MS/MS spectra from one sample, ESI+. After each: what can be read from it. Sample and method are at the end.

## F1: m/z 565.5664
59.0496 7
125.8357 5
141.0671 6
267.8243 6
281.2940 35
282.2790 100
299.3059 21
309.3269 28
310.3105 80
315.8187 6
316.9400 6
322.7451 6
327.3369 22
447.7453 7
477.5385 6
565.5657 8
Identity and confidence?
Likely N-[2-(hexadecanoylamino)ethyl]octadecanamide, CCCCCCCCCCCCCCCCCC(=O)NCCNC(=O)CCCCCCCCCCCCCCC or a close isomer (C36H72N2O2, [M+H]+). Eluted at 7.7 min.
Possible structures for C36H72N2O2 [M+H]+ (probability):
- N-[2-(hexadecanoylamino)ethyl]octadecanamide, CCCCCCCCCCCCCCCCCC(=O)NCCNC(=O)CCCCCCCCCCCCCCC, p=72%
- other, p=28%
Assigned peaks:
- 565.5657 = C36H73N2O2+ precursor
- 477.5385 = C34H69+
- 327.3369 = C20H43N2O+
- 310.3105 = C20H40NO+
- 309.3269 = C20H41N2+
- 299.3059 = C18H39N2O+
- 282.2790 = C18H36NO+
- 281.2940 = C18H37N2+
- 59.0496 = C3H7O+

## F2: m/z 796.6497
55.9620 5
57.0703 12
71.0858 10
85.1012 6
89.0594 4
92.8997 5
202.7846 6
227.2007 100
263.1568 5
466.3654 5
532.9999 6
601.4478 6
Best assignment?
Likely CCCCCCCCCCCCCOCCOCCOCCOCCOCCOCCOCCOCCOCCOC(=O)CCCCCCCCCCC or a close isomer (C43H86O11, [M+NH4]+). Likely class: Fatty Acyls. Eluted at 7.8 min.
Possible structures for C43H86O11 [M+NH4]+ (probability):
- CCCCCCCCCCCCCOCCOCCOCCOCCOCCOCCOCCOCCOCCOC(=O)CCCCCCCCCCC, p=73%
- other, p=27%
Assigned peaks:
- 227.2007 = C14H27O2+
- 85.1012 = C6H13+
- 71.0858 = C5H11+
- 57.0703 = C4H9+

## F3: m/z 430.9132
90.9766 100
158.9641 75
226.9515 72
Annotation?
Likely salt cluster ion: C6H6O12Na7+. Eluted at 10.2 min.

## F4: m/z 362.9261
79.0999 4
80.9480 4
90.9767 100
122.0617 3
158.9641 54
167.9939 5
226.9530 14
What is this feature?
Likely salt cluster ion: C5H5O10Na6+. Eluted at 10.2 min.

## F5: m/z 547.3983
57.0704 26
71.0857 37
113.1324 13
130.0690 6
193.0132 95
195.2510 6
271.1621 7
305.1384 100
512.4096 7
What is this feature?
Likely formula C33H54O6 ([M+H]+, ion C33H55O6+). Likely class: Benzene and substituted derivatives. Eluted at 8.0 min.
Possible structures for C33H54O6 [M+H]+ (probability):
- Tris(2-ethylhexyl)trimellitate, CCCCC(CC)COC(=O)c1ccc(C(=O)OCC(CC)CCCC)c(C(=O)OCC(CC)CCCC)c1, p=30%
- tris(6-methylheptyl) benzene-1,2,4-tricarboxylate, CC(C)CCCCCOC(=O)c1ccc(C(=O)OCCCCCC(C)C)c(C(=O)OCCCCCC(C)C)c1, p=12%
- trioctyl benzene-1,2,4-tricarboxylate, CCCCCCCCOC(=O)c1ccc(C(=O)OCCCCCCCC)c(C(=O)OCCCCCCCC)c1, p=11%
- tris(2-ethylhexyl) benzene-1,2,3-tricarboxylate, CCCCC(CC)COC(=O)c1cccc(C(=O)OCC(CC)CCCC)c1C(=O)OCC(CC)CCCC, p=4%
- tris(6-methylheptyl) benzene-1,2,3-tricarboxylate, CC(C)CCCCCOC(=O)c1cccc(C(=O)OCCCCCC(C)C)c1C(=O)OCCCCCC(C)C, p=4%
- other, p=39%
Assigned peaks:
- 305.1384 = C17H21O5+
- 193.0132 = C9H5O5+
- 113.1324 = C8H17+
- 71.0857 = C5H11+
- 57.0704 = C4H9+

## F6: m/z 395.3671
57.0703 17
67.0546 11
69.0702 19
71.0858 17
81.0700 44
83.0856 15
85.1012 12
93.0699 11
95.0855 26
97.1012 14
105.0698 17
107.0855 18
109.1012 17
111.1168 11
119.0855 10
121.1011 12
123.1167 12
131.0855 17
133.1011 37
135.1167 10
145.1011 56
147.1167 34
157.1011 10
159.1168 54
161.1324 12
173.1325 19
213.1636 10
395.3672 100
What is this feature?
Likely formula C29H50O2 ([M+H-2H2O]+, ion C29H47+). Likely class: Steroids and steroid derivatives. Eluted at 7.3 min.
Assigned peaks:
- 395.3672 = C29H47+ precursor
- 213.1636 = C16H21+
- 173.1325 = C13H17+
- 161.1324 = C12H17+
- 159.1168 = C12H15+
- 157.1011 = C12H13+
- 147.1167 = C11H15+
- 145.1011 = C11H13+
- 135.1167 = C10H15+
- 133.1011 = C10H13+
- 131.0855 = C10H11+
- 123.1167 = C9H15+
- 121.1011 = C9H13+
- 119.0855 = C9H11+
- 111.1168 = C8H15+
- 109.1012 = C8H13+
- 107.0855 = C8H11+
- 105.0698 = C8H9+
- 97.1012 = C7H13+
- 95.0855 = C7H11+
- 93.0699 = C7H9+
- 85.1012 = C6H13+
- 83.0856 = C6H11+
- 81.0700 = C6H9+
- 71.0858 = C5H11+
- 69.0702 = C5H9+
- 67.0546 = C5H7+
- 57.0703 = C4H9+

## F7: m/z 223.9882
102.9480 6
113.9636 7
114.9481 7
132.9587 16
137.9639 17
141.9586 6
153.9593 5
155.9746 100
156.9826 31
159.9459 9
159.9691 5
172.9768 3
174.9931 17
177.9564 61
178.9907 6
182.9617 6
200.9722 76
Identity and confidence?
Reads as inorganic or metal-containing ion. Eluted at 10.2 min.

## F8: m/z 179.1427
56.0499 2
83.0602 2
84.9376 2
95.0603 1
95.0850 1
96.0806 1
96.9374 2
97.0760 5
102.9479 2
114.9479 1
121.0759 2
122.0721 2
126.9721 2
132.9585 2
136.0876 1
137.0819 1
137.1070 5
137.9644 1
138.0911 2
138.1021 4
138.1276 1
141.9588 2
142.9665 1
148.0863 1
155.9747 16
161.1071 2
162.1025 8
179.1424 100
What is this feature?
Ion formula probably C12H19O+. The call may need more than this one scan. Eluted at 10.2 min.

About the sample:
Sample origin: Homo sapiens
Acquired on: Q Exactive
Study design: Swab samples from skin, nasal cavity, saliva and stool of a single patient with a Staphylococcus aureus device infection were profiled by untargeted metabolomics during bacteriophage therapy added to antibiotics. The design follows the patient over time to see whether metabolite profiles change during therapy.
Material: nasal cavity swab
Clinical group: Staphylococcus aureus device infection
Method: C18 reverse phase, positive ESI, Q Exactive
Treatment: bacteriophage therapy with antibiotics
Extract: ethanol-water (1:1)
Time: day 17
Dataset: Bacteriophage
Tags: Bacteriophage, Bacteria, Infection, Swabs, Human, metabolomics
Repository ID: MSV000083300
